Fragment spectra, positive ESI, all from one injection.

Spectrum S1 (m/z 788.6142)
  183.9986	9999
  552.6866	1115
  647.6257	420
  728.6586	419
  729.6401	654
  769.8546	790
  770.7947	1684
Ion formula probably C44H87NO8P+. A better scan would help confirm this. Eluted at 75.0 min.

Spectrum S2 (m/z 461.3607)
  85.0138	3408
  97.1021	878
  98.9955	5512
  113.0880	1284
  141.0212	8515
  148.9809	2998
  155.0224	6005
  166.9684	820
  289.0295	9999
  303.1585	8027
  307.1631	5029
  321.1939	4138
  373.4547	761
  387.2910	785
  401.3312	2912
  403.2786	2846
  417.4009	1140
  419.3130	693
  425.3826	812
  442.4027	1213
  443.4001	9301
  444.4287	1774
Ion formula probably C29H49O4+. A better scan would help confirm this. Some main peaks are unassigned, so the spectrum may be mixed. Eluted at 75.1 min.

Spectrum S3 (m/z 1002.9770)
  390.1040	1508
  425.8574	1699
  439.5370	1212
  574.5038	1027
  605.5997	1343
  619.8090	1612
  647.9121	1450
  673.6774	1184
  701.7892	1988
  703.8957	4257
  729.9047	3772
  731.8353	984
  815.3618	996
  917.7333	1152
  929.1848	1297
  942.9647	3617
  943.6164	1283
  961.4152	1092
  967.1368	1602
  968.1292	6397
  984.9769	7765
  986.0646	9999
Ion formula probably C65H128NO5+. Eluted at 75.1 min.

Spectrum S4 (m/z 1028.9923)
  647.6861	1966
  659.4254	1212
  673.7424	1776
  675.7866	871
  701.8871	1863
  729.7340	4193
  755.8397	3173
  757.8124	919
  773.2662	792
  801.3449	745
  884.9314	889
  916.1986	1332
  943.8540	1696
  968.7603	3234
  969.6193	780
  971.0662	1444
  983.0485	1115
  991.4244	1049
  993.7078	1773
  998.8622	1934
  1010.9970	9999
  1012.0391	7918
Ion formula probably C67H130NO5+. Eluted at 75.1 min.

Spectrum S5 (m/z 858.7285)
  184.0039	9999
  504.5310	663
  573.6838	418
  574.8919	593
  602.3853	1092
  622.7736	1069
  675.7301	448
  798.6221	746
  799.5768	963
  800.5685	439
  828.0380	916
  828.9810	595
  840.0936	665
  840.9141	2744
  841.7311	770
Ion formula probably C50H101NO7P+. A better scan would help confirm this. Eluted at 75.4 min.

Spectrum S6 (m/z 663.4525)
  439.2043	1395 "C26H32O4P+"
  495.2667	9999 "C30H40O4P+"
  551.3295	7099 "C34H48O4P+"
  607.3921	2013 "C38H56O4P+ (C4H8 lost)"
[M+H]+ of C42H63O4P; best candidate, uncertain: Tris(2,4-di-tert-butylphenyl)phosphate, CC(C)(C)c1ccc(OP(=O)(Oc2ccc(C(C)(C)C)cc2C(C)(C)C)Oc2ccc(C(C)(C)C)cc2C(C)(C)C)c(C(C)(C)C)c1. Eluted at 75.4 min.
Possible structures for C42H63O4P [M+H]+ (probability): Tris(2,4-di-tert-butylphenyl)phosphate, CC(C)(C)c1ccc(OP(=O)(Oc2ccc(C(C)(C)C)cc2C(C)(C)C)Oc2ccc(C(C)(C)C)cc2C(C)(C)C)c(C(C)(C)C)c1 (0.54); tris(3,5-ditert-butylphenyl) phosphate, CC(C)(C)c1cc(OP(=O)(Oc2cc(C(C)(C)C)cc(C(C)(C)C)c2)Oc2cc(C(C)(C)C)cc(C(C)(C)C)c2)cc(C(C)(C)C)c1 (0.04); not listed (0.42)

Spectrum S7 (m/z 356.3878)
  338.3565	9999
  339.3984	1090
Ion formula probably C23H50NO+. Eluted at 75.5 min.

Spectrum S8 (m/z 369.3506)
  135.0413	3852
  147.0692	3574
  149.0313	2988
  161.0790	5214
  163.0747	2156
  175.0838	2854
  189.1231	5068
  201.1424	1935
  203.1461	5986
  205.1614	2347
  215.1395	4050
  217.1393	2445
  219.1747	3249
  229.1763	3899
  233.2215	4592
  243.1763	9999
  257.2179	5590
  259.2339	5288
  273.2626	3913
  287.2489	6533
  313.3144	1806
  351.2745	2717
The ion is C27H45+. A better scan would help confirm this. Some main peaks are unassigned, so the spectrum may be mixed. Eluted at 75.5 min.

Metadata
Organism: Homo sapiens
Instrument: LTQ Orbitrap Velos
Study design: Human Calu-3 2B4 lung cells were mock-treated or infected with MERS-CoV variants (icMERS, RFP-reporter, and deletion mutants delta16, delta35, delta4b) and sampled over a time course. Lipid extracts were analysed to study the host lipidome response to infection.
Sample: treatment: MERS-CoV delta4b mutant infection; material: Calu-3 2B4 cells; method: lipidomics, positive mode; time: 12 hours
Dataset: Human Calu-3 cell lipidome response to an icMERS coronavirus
